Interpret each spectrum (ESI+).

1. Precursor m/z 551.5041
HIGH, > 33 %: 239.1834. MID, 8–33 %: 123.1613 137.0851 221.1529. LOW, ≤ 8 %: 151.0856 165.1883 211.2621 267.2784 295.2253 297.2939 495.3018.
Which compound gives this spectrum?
Ion formula C35H67O4+; adduct and structure open. A better scan would help confirm this. Some main peaks are unassigned, so the spectrum may be mixed. Retention 23.4 min.

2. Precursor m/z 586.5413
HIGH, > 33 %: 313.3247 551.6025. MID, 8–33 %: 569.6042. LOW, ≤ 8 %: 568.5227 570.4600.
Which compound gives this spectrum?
Best ion formula, uncertain: C35H72NO5+. Some main peaks are unassigned, so the spectrum may be mixed. Retention 23.4 min.

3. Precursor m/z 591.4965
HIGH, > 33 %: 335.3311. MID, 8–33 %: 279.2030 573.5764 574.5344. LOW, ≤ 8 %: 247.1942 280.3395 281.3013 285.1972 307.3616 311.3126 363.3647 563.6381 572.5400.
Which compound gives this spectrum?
Best ion formula, uncertain: C35H68NaO5+. This ion alone may not settle the call. (p = 0.76). Retention 23.4 min.
Assigned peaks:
  335.3311: C23H43O+

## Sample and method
Organism: Homo sapiens
MS platform: LTQ Orbitrap Velos
Preparation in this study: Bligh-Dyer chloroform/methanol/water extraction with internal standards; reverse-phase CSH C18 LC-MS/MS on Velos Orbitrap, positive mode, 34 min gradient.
Material: cells
Time: 48 h
Treatment: viral protein orf9b plasmid
Strain: HEK293T
Dataset: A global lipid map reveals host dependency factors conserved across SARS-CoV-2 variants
